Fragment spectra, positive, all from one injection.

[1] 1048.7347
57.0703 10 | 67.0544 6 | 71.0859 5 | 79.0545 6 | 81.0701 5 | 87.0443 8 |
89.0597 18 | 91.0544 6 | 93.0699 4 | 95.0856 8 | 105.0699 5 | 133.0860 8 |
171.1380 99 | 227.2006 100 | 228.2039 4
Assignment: Likely formula C52H102O19 ([M+NH4]+, ion C52H106NO19+). RT = 497 s.
Annotated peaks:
  57.0703 = C4H9+
  67.0544 = C5H7+
  71.0859 = C5H11+
  79.0545 = C6H7+
  81.0701 = C6H9+
  87.0443 = C4H7O2+
  89.0597 = C4H9O2+
  91.0544 = C7H7+
  93.0699 = C7H9+
  95.0856 = C7H11+
  105.0699 = C8H9+
  171.1380 = C10H19O2+
  227.2006 = C14H27O2+
Ranked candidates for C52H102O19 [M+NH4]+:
  CCCCCCCCCCCC(=O)OCCOCCOCCOCCOCCOCCOCCOCCOCCOCCOCCOCCOCCOCCOCCOCCOC(=O)CCCCCCC (in silico) 0.19
  none of these 0.81

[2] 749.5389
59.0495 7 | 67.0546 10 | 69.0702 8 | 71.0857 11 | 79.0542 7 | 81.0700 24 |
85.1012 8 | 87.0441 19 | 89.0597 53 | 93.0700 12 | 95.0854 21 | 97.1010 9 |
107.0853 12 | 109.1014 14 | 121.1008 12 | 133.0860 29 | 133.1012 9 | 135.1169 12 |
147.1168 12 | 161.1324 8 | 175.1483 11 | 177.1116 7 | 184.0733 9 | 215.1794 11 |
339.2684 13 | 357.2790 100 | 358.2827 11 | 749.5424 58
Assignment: [M+Na]+ of C38H78O12; a weak lead is CCCCCCCCCCCCCCCCOCCOCCOCCOCCOCCOCCOCCOCCOCCOCCOCCO or something close to it. Class: Organooxygen compounds. Another ion of the same compound would help confirm this. RT = 496 s.
Annotated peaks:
  59.0495 = C3H7O+
  67.0546 = C5H7+
  69.0702 = C5H9+
  71.0857 = C5H11+
  79.0542 = C6H7+
  81.0700 = C6H9+
  85.1012 = C6H13+
  87.0441 = C4H7O2+
  89.0597 = C4H9O2+
  93.0700 = C7H9+
  95.0854 = C7H11+
  97.1010 = C7H13+
  107.0853 = C8H11+
  109.1014 = C8H13+
  121.1008 = C9H13+
  135.1169 = C10H15+
  147.1168 = C11H15+
  161.1324 = C12H17+
  175.1483 = C13H19+
  177.1116 = C8H17O4+
  215.1794 = C16H23+
  339.2684 = C24H35O+
  357.2790 = C24H37O2+
  749.5424 = precursor

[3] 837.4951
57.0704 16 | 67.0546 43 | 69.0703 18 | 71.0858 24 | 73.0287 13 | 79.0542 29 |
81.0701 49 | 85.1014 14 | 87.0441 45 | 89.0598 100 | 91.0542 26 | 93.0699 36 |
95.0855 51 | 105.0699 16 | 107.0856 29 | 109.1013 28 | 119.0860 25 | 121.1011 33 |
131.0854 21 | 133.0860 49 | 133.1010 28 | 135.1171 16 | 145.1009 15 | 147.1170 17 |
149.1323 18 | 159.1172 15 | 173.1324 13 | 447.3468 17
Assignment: Fragments with one fitting formula: 173.1324 C13H17+, 159.1172 C12H15+, 149.1323 C11H17+, 147.1170 C11H15+, 145.1009 C11H13+, 135.1171 C10H15+, 131.0854 C10H11+, 121.1011 C9H13+, 119.0860 C9H11+, 109.1013 C8H13+, 107.0856 C8H11+, 105.0699 C8H9+, 95.0855 C7H11+, 93.0699 C7H9+, 91.0542 C7H7+, 89.0598 C4H9O2+, 87.0441 C4H7O2+, 85.1014 C6H13+, 81.0701 C6H9+, 79.0542 C6H7+, 73.0287 C3H5O2+, 71.0858 C5H11+, 69.0703 C5H9+, 67.0546 C5H7+, 57.0704 C4H9+. RT = 495 s

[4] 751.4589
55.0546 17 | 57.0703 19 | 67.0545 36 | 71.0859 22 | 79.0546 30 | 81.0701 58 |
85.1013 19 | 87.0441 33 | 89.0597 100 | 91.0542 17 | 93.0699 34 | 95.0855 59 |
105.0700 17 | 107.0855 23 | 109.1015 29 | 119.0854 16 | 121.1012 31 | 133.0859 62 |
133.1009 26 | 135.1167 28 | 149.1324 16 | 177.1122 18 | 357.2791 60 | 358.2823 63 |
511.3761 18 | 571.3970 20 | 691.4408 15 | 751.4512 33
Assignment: Tentative composition C41H67O12+. A better scan would help confirm this. RT = 496 s.
Annotated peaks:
  55.0546 = C4H7+
  57.0703 = C4H9+
  67.0545 = C5H7+
  71.0859 = C5H11+
  79.0546 = C6H7+
  81.0701 = C6H9+
  85.1013 = C6H13+
  87.0441 = C4H7O2+
  91.0542 = C7H7+
  93.0699 = C7H9+
  95.0855 = C7H11+
  105.0700 = C8H9+
  107.0855 = C8H11+
  109.1015 = C8H13+
  119.0854 = C9H11+
  121.1012 = C9H13+
  135.1167 = C10H15+
  149.1324 = C11H17+
  357.2791 = C24H37O2+
  511.3761 = C33H51O4+
  571.3970 = C35H55O6+
  691.4408 = C39H63O10+

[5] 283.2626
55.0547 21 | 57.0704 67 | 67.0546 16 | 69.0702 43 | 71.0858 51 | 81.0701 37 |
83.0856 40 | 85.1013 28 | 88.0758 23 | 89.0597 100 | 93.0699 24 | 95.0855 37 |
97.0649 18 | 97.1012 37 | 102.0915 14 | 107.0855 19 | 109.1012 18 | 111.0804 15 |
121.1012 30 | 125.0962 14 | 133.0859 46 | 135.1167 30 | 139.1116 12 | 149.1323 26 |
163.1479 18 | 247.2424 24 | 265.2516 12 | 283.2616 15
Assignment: Likely formula C18H34O2 ([M+H]+, ion C18H35O2+). RT = 495 s.
Annotated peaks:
  55.0547 = C4H7+
  57.0704 = C4H9+
  67.0546 = C5H7+
  69.0702 = C5H9+
  71.0858 = C5H11+
  81.0701 = C6H9+
  83.0856 = C6H11+
  85.1013 = C6H13+
  93.0699 = C7H9+
  95.0855 = C7H11+
  97.0649 = C6H9O+
  97.1012 = C7H13+
  107.0855 = C8H11+
  109.1012 = C8H13+
  111.0804 = C7H11O+
  121.1012 = C9H13+
  125.0962 = C8H13O+
  135.1167 = C10H15+
  139.1116 = C9H15O+
  149.1323 = C11H17+
  247.2424 = C18H31+
  265.2516 = C18H33O+
  283.2616 = precursor

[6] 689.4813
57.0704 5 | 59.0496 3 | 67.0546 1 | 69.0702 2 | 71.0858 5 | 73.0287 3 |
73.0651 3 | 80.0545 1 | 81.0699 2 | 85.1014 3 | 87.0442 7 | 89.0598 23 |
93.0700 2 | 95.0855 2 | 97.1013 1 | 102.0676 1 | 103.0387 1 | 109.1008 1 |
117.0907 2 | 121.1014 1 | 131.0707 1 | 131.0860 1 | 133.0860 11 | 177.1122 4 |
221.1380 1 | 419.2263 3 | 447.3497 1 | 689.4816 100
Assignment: Tentative formulas, best first: C37H69O11+ (94% of fragment height). Top candidate: [M+H]+ of C37H68O11. If C37H69O11+: assigned ions: 419.2263 C20H35O9+, 131.0860 C10H11+, 131.0707 C6H11O3+, 121.1014 C9H13+, 117.0907 C6H13O2+, 109.1008 C8H13+, 103.0387 C4H7O3+, 97.1013 C7H13+, 95.0855 C7H11+, 93.0700 C7H9+, 87.0442 C4H7O2+, 85.1014 C6H13+, 81.0699 C6H9+, 73.0651 C4H9O+, 73.0287 C3H5O2+, 71.0858 C5H11+, 69.0702 C5H9+, 67.0546 C5H7+, 59.0496 C3H7O+, 57.0704 C4H9+. RT = 496 s

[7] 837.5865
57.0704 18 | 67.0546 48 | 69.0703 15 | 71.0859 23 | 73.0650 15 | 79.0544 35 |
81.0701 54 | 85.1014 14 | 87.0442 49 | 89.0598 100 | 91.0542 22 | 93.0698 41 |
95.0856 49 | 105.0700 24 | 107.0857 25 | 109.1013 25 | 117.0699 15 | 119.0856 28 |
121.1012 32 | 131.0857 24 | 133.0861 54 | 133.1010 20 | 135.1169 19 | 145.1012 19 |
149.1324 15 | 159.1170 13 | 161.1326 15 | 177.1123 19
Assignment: Tentative composition C42H86NaO14+. Another ion of the same compound would help confirm this. RT = 494 s.
Annotated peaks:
  57.0704 = C4H9+
  67.0546 = C5H7+
  69.0703 = C5H9+
  71.0859 = C5H11+
  73.0650 = C4H9O+
  79.0544 = C6H7+
  81.0701 = C6H9+
  85.1014 = C6H13+
  87.0442 = C4H7O2+
  89.0598 = C4H9O2+
  91.0542 = C7H7+
  93.0698 = C7H9+
  95.0856 = C7H11+
  105.0700 = C8H9+
  107.0857 = C8H11+
  109.1013 = C8H13+
  117.0699 = C9H9+
  119.0856 = C9H11+
  121.1012 = C9H13+
  131.0857 = C10H11+
  135.1169 = C10H15+
  145.1012 = C11H13+
  149.1324 = C11H17+
  159.1170 = C12H15+
  161.1326 = C12H17+
  177.1123 = C8H17O4+

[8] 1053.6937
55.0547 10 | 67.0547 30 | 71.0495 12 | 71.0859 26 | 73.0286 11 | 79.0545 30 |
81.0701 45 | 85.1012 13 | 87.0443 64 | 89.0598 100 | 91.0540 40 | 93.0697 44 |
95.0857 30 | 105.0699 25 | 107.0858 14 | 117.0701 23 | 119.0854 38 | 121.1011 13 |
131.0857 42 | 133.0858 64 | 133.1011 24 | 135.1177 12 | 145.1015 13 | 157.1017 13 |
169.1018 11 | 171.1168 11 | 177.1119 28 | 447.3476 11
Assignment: Likely formula C52H102O19 ([M+Na]+, ion C52H102NaO19+). Another ion of the same compound would help confirm this. RT = 497 s.
Annotated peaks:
  55.0547 = C4H7+
  67.0547 = C5H7+
  71.0495 = C4H7O+
  71.0859 = C5H11+
  73.0286 = C3H5O2+
  79.0545 = C6H7+
  81.0701 = C6H9+
  85.1012 = C6H13+
  87.0443 = C4H7O2+
  89.0598 = C4H9O2+
  91.0540 = C7H7+
  93.0697 = C7H9+
  95.0857 = C7H11+
  105.0699 = C8H9+
  107.0858 = C8H11+
  117.0701 = C9H9+
  119.0854 = C9H11+
  121.1011 = C9H13+
  131.0857 = C10H11+
  135.1177 = C10H15+
  145.1015 = C11H13+
  157.1017 = C12H13+
  169.1018 = C13H13+
  171.1168 = C13H15+
  177.1119 = C8H17O4+
  447.3476 = C28H47O4+

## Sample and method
Species: Homo sapiens
Instrument: Q Exactive
Study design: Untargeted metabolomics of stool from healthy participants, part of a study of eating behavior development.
Sample: extract: ethanol-water (9:1); material: stool; method: C18 RP-UHPLC, Q Exactive, positive mode; clinical group: healthy
Title: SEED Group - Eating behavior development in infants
